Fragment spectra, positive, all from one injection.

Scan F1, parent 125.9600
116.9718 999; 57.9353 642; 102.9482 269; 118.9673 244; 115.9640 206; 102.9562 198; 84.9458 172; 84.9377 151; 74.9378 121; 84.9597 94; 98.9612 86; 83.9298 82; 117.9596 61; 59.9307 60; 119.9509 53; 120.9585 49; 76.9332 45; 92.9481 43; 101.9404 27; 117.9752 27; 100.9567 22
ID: Likely inorganic or metal-containing ion. Confidence 0.80. RT = 6.0 min

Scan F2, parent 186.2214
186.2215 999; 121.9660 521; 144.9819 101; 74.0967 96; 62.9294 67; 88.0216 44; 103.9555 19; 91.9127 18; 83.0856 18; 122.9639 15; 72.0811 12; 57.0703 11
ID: Best ion formula, uncertain: C12H28N+. RT = 5.8 min

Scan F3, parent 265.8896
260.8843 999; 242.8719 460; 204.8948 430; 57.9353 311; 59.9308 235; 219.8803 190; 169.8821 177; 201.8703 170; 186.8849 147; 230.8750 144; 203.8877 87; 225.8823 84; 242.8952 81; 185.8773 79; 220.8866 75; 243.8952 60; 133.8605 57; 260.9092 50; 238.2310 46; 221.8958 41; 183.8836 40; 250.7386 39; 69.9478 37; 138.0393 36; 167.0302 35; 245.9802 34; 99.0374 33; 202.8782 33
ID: Likely inorganic or metal-containing ion. Confidence 0.80. RT = 13.9 min

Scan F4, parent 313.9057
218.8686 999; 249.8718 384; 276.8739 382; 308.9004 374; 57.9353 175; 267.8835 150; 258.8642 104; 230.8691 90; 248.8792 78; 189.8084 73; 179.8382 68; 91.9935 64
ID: Likely inorganic or metal-containing ion. Confidence 0.80. RT = 13.9 min

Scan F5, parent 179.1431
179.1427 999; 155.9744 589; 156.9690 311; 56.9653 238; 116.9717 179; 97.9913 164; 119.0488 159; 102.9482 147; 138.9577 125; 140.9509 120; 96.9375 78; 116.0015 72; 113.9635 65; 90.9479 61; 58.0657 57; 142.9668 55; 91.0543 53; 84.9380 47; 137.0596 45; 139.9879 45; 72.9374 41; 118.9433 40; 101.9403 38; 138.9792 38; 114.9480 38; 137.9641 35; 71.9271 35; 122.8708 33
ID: Best ion formula, uncertain: C12H19O+. This spectrum alone may not be enough to confirm it. Much of the strong signal is not assigned to this ion. RT = 2.0 min

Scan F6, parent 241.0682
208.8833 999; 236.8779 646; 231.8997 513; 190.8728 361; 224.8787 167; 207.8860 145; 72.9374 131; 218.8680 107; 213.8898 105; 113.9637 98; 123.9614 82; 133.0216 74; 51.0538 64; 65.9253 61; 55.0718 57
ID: Likely inorganic or metal-containing ion. Confidence 0.80. RT = 6.4 min

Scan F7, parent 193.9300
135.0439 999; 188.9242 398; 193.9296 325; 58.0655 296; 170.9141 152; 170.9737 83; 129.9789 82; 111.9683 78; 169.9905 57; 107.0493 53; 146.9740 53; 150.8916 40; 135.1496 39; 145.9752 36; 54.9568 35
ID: Unassigned. RT = 14.8 min

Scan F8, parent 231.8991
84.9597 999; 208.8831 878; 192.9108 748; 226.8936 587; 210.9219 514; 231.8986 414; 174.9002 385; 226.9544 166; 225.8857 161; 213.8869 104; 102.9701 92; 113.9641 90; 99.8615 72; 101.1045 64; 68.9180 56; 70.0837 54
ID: Likely inorganic or metal-containing ion. Confidence 0.80. RT = 6.7 min

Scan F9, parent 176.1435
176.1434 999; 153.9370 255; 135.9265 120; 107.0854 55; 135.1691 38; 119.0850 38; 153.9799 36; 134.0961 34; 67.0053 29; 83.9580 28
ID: Likely inorganic or metal-containing ion. Confidence 0.80. RT = 10.6 min

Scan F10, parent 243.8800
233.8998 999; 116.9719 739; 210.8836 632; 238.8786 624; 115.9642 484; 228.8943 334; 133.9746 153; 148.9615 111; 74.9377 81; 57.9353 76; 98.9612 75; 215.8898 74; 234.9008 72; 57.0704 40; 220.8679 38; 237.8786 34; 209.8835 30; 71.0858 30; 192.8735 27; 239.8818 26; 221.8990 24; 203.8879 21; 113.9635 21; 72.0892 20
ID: Likely inorganic or metal-containing ion. Confidence 0.80. RT = 6.0 min

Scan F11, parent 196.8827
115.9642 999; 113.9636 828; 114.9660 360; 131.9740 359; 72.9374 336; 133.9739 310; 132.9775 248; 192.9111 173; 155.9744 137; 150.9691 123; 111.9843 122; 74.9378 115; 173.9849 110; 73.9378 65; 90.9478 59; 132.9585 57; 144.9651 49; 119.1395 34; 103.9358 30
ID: Likely inorganic or metal-containing ion. Confidence 0.80. RT = 6.5 min

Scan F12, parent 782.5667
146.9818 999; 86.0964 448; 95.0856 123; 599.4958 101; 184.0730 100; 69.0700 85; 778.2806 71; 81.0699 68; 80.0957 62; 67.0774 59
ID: Likely the lipid PC 34:1 (C42H82NO8P, [M+Na]+). Confidence 0.77. RT = 5.7 min.
Peaks: 69.0700 C5H9+; 81.0699 C6H9+; 86.0964 C5H12N+; 95.0856 C7H11+; 146.9818 C2H5NaO4P+

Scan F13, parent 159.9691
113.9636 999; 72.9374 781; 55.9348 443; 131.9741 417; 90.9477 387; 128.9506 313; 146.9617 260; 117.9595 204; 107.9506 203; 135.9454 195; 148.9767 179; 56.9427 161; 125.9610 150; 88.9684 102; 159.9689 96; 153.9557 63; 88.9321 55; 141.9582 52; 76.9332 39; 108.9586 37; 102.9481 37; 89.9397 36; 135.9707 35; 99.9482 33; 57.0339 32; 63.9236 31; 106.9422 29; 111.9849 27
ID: Likely inorganic or metal-containing ion. Confidence 0.80. RT = 15.7 min

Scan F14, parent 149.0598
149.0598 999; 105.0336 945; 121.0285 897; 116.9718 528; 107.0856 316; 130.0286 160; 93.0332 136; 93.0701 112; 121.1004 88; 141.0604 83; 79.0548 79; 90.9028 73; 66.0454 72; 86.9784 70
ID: Ion C9H9O2+, likely [M+H]+ of C9H8O2; structure open. Confidence 0.86. RT = 10.5 min.
Possible structures for C9H8O2 [M+H]+ (probability): 0.23 Vinyl benzoate, C=COC(=O)c1ccccc1; 0.06 4-Chromanone, O=C1CCOc2ccccc21; 0.71 other
Peaks: 79.0548 C6H7+; 93.0332 C6H5O+; 93.0701 C7H9+; 105.0336 C7H5O+; 121.0285 C7H5O2+; 149.0598 precursor

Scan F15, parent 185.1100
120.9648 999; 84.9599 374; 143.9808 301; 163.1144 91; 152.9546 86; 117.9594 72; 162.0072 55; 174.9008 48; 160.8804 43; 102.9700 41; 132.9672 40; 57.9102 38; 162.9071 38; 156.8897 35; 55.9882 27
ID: Likely inorganic or metal-containing ion. Confidence 0.80. RT = 2.0 min

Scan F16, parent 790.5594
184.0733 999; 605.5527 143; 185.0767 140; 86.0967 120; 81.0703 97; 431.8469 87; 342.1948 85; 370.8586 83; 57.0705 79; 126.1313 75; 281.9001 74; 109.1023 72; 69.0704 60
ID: Ion C42H81NO10P+, likely [M+H]+ of C42H80NO10P; structure open. Confidence 0.88. RT = 10.5 min.
Peaks: 57.0705 C4H9+; 69.0704 C5H9+; 81.0703 C6H9+; 86.0967 C5H12N+; 184.0733 C5H15NO4P+; 605.5527 C39H73O4+

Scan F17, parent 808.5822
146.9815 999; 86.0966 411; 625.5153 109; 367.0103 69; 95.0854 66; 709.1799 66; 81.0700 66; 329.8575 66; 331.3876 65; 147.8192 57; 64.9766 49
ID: Ion C44H84NNaO8P+, likely [M+Na]+ of C44H84NO8P; structure open. Confidence 0.82. RT = 13.8 min.
Peaks: 81.0700 C6H9+; 86.0966 C5H12N+; 95.0854 C7H11+; 146.9815 C2H5NaO4P+

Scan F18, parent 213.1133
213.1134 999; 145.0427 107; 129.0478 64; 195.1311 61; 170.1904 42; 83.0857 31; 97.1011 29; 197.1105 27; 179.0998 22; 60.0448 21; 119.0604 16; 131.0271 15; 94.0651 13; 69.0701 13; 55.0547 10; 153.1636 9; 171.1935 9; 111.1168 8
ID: Best ion formula, uncertain: C12H13N4+. Another ion of the same compound would help confirm this. RT = 5.8 min

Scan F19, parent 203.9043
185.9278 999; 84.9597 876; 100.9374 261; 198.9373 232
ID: Likely inorganic or metal-containing ion. Confidence 0.65. RT = 15.0 min

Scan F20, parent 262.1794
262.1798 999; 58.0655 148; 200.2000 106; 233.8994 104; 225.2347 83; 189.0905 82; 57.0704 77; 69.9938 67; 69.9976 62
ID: Best ion formula, uncertain: C16H24NO2+. RT = 10.1 min

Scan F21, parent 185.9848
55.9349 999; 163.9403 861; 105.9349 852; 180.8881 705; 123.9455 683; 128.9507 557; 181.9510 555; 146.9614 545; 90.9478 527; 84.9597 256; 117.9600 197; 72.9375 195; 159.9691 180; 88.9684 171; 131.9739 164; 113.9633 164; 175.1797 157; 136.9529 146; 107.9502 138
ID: Likely inorganic or metal-containing ion. Confidence 0.80. RT = 6.7 min

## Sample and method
Mass spectrometer: Q Exactive
Study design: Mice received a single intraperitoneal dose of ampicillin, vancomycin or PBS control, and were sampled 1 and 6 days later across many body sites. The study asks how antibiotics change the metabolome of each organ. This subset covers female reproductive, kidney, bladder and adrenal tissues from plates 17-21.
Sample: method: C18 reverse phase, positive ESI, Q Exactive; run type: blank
Project: ABX 3D Mouse Plates 17-21
